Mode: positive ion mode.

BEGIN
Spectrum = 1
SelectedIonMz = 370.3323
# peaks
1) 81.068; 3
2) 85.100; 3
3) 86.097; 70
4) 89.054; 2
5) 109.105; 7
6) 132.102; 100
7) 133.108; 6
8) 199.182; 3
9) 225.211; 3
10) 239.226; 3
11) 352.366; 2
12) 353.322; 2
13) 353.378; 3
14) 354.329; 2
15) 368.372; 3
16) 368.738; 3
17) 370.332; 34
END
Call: Ion formula C22H44NO3+; adduct and structure open. This scan alone may not settle the call. tR 7.5 min.
Fragment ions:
370.332 C22H44NO3+ precursor
132.102 C6H14NO2+
86.097 C5H12N+

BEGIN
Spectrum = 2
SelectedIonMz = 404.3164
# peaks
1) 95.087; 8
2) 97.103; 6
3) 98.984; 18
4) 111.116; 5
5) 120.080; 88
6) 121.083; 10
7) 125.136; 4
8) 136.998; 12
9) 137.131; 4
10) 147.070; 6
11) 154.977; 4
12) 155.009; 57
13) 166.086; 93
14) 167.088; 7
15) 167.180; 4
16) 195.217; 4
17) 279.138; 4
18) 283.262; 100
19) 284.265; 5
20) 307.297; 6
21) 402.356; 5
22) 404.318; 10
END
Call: Tentatively Phe-C16:0, CCCCCCCCCCCCCCCC(=O)NC(Cc1ccccc1)C(=O)O or a related isomer (C25H41NO3, [M+H]+). This scan alone may not settle the call. tR 7.5 min.
Candidates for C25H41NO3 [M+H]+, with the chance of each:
Phe-C16:0, CCCCCCCCCCCCCCCC(=O)NC(Cc1ccccc1)C(=O)O (0.39)
not listed (0.61)
Fragment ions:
404.318 C25H42NO3+ precursor
307.297 C21H39O+ (C4H3NO2 lost)
283.262 C18H35O2+
166.086 C9H12NO2+
120.080 C8H10N+
111.116 C8H15+

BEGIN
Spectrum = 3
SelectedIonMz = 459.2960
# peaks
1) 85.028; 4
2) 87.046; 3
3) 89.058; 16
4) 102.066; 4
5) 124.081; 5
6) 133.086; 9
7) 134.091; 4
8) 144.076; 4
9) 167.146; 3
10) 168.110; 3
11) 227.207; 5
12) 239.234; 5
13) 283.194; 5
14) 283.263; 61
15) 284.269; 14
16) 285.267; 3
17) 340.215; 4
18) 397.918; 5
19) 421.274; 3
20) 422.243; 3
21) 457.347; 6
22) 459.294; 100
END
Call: Tentative composition C24H43O8+. This scan alone may not settle the call. tR 7.4 min.
Fragment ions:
459.294 C24H43O8+ precursor
283.263 C18H35O2+
133.086 C6H13O3+
85.028 C4H5O2+

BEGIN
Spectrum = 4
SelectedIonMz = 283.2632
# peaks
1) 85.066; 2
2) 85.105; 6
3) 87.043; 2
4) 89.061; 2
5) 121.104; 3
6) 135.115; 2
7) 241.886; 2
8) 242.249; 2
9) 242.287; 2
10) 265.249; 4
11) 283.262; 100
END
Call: Tentative composition C18H35O2+. May be an in-source fragment. tR 7.5 min.

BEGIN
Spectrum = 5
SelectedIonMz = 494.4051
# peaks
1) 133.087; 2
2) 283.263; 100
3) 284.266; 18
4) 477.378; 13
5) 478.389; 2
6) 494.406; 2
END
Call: Ion formula C26H56NO7+; adduct and structure open. Much of the strong signal is not assigned to this ion. tR 7.6 min.

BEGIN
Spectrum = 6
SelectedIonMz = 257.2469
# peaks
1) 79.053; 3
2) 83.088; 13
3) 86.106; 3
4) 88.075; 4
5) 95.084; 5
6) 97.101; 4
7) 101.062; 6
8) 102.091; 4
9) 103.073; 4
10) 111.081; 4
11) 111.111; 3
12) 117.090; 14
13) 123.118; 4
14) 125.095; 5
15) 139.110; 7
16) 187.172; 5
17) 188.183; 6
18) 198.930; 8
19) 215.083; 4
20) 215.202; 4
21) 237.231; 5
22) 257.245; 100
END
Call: Likely formula C16H32O2 ([M+H]+, ion C16H33O2+). tR 7.6 min.

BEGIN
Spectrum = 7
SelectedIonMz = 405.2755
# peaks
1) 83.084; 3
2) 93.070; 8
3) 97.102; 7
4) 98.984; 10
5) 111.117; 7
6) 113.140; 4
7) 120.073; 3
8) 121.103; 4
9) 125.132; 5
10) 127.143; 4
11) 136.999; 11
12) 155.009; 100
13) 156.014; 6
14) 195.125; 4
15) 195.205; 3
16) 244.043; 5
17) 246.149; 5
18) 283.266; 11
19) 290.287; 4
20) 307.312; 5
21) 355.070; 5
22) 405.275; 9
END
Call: Tentative composition C21H42O5P+. Much of the strong signal is not assigned to this ion. tR 7.5 min.

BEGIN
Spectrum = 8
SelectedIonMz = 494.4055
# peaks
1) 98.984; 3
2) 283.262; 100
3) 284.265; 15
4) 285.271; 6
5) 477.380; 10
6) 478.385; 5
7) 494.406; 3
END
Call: Ion formula C26H56NO7+; adduct and structure open. Much of the strong signal is not assigned to this ion. tR 7.6 min.

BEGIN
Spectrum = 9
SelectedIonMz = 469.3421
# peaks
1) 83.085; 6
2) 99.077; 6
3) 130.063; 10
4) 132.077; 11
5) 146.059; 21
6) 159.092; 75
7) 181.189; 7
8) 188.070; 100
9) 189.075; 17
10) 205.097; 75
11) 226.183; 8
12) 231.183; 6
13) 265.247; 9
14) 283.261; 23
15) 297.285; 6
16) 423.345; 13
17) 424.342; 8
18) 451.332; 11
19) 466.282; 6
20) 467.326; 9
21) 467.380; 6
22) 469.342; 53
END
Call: Likely the lipid FA 18:1 amide of tryptophan (C29H44N2O3, [M+H]+). tR 7.4 min.
Fragment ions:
469.342 C29H45N2O3+ precursor
451.332 C29H43N2O2+ (H2O lost)
205.097 C11H13N2O2+
188.070 C11H10NO2+
159.092 C10H11N2+
146.059 C9H8NO+
83.085 C6H11+

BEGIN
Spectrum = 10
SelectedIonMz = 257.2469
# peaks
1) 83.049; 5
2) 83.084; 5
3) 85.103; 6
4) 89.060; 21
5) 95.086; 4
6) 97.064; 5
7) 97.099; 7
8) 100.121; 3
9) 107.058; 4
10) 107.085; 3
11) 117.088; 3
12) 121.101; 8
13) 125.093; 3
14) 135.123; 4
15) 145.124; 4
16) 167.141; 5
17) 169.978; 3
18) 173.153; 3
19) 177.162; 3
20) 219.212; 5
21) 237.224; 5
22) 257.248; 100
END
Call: Likely formula C16H32O2 ([M+H]+, ion C16H33O2+). tR 7.6 min.

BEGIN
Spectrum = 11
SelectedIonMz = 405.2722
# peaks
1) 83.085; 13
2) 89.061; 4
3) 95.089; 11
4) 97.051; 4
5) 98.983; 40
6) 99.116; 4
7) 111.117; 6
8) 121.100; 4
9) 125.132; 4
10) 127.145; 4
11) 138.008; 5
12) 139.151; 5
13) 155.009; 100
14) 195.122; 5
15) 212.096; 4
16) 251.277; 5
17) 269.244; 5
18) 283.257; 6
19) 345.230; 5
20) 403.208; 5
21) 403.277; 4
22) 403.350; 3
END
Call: Small ions: 111.117 C8H15+, 83.085 C6H11+. tR 7.4 min.

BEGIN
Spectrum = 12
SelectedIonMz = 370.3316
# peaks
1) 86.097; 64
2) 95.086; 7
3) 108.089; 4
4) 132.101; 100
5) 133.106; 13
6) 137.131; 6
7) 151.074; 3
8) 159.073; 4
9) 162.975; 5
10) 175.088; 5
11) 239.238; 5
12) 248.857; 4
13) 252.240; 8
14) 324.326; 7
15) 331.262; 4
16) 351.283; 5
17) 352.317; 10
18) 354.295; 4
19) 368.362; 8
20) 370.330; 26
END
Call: Ion formula C22H44NO3+; adduct and structure open. This scan alone may not settle the call. tR 7.5 min.
Fragment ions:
370.330 C22H44NO3+ precursor
324.326 C21H42NO+ (CH2O2 lost)
132.101 C6H14NO2+
86.097 C5H12N+

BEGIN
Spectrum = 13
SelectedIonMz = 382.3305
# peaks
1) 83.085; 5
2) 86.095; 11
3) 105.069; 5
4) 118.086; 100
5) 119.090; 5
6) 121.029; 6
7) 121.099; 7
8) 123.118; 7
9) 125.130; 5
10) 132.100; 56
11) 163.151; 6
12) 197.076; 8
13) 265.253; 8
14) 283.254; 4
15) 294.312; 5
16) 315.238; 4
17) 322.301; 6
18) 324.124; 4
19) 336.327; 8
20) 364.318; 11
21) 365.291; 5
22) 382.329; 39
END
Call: Ion formula C23H44NO3+; adduct and structure open. Class: Carboxylic acids and derivatives. This scan alone may not settle the call. tR 7.4 min.
Fragment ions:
382.329 C23H44NO3+ precursor
364.318 C23H42NO2+ (H2O lost)
265.253 C18H33O+
118.086 C5H12NO2+
105.069 C8H9+
86.095 C5H12N+
83.085 C6H11+

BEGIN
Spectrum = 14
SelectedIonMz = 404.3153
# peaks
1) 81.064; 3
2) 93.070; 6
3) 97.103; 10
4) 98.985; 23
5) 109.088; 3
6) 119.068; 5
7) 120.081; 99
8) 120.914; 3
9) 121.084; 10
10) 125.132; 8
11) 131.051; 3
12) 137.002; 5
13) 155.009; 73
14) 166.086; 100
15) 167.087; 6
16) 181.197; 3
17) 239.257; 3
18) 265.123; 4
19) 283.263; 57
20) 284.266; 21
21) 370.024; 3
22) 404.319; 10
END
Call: Tentatively Phe-C16:0, CCCCCCCCCCCCCCCC(=O)NC(Cc1ccccc1)C(=O)O or a related isomer (C25H41NO3, [M+H]+). This scan alone may not settle the call. tR 7.5 min.
Candidates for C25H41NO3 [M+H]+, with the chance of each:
Phe-C16:0, CCCCCCCCCCCCCCCC(=O)NC(Cc1ccccc1)C(=O)O (0.39)
not listed (0.61)
Fragment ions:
404.319 C25H42NO3+ precursor
283.263 C18H35O2+
166.086 C9H12NO2+
125.132 C9H17+
120.081 C8H10N+
93.070 C7H9+

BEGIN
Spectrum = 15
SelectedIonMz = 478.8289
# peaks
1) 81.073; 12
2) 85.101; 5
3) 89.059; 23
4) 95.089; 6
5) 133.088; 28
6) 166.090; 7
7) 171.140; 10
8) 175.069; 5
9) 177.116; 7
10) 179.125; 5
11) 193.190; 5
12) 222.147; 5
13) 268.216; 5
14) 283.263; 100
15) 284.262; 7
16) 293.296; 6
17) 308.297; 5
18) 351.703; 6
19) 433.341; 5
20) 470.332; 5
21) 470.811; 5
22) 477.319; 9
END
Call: Small ions: 89.059 C4H9O2+, 85.101 C6H13+. Often a marker: 89.059 (polyethylene glycol unit); isomers are possible. tR 7.4 min.

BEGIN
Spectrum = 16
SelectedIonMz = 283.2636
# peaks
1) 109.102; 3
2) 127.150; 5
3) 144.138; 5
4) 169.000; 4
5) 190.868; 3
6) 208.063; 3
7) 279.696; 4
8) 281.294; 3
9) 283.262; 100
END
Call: Ion formula C18H35O2+; adduct and structure open. This scan alone may not settle the call. tR 7.5 min.

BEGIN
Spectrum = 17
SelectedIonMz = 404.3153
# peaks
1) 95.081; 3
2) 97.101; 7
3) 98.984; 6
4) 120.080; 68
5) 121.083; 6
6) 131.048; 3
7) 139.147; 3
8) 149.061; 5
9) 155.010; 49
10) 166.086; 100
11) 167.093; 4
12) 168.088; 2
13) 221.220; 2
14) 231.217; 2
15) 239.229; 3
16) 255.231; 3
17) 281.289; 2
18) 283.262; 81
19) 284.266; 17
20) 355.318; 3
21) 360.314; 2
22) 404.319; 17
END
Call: Tentatively Phe-C16:0, CCCCCCCCCCCCCCCC(=O)NC(Cc1ccccc1)C(=O)O or a related isomer (C25H41NO3, [M+H]+). tR 7.5 min.
Candidates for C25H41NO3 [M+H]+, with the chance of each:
Phe-C16:0, CCCCCCCCCCCCCCCC(=O)NC(Cc1ccccc1)C(=O)O (0.61)
not listed (0.39)
Fragment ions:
404.319 C25H42NO3+ precursor
283.262 C18H35O2+
166.086 C9H12NO2+
120.080 C8H10N+
97.101 C7H13+

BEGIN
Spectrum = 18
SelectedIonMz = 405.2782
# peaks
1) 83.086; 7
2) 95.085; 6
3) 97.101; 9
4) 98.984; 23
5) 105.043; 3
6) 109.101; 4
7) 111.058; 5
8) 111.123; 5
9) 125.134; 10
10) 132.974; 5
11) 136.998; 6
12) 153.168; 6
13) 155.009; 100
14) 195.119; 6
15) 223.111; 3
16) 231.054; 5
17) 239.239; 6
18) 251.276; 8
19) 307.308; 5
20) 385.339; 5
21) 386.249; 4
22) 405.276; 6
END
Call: Small ions: 97.101 C7H13+, 95.085 C7H11+, 83.086 C6H11+. tR 7.4 min.

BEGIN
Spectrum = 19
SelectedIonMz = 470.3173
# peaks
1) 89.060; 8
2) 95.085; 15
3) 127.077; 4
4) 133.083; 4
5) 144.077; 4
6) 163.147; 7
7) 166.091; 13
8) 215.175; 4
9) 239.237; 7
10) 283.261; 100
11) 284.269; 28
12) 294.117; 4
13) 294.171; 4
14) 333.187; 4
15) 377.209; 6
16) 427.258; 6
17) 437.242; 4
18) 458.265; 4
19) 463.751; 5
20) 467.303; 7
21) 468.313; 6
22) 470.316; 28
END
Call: Small ions: 163.147 C12H19+, 95.085 C7H11+, 89.060 C4H9O2+. tR 7.4 min.

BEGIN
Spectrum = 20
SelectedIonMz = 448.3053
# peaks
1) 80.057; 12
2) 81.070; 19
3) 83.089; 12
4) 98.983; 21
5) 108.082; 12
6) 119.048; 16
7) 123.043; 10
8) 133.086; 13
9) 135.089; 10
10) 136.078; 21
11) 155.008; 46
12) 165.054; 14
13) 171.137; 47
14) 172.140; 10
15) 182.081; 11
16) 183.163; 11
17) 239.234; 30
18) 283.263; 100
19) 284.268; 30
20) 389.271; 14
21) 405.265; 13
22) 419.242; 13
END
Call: Ion formula C26H42NO5+; adduct and structure open. tR 7.4 min.

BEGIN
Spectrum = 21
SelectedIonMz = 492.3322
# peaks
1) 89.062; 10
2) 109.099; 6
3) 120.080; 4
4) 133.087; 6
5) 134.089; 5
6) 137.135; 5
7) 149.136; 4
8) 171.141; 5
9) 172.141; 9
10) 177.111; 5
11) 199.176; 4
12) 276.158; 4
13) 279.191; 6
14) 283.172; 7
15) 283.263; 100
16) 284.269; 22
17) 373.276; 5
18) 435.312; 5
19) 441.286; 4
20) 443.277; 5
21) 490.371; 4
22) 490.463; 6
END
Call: Tentative composition C28H46NO6+. tR 7.4 min.
Fragment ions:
443.277 C27H39O5+ (CH7NO lost)
283.263 C18H35O2+
276.158 C16H22NO3+
120.080 C8H10N+

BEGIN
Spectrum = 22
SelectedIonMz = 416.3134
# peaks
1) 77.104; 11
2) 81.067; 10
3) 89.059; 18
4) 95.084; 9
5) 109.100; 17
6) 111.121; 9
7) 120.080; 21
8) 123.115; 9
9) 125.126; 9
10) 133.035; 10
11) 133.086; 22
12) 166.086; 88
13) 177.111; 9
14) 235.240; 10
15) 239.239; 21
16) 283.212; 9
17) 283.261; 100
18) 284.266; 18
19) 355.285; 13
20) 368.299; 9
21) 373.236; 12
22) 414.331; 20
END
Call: Likely formula C26H41NO3 ([M+H]+, ion C26H42NO3+). This scan alone may not settle the call. tR 7.4 min.
Fragment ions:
355.285 C24H37NO+•
283.261 C18H35O2+
166.086 C9H12NO2+
120.080 C8H10N+

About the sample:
Organism: Homo sapiens
MS platform: maXis
Study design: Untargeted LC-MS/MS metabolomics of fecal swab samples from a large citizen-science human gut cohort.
Material: feces
Clinical group: unhealthy (not otherwise specified)
Extract: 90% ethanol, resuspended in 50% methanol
Study: AmericanGut3K dataset
Repository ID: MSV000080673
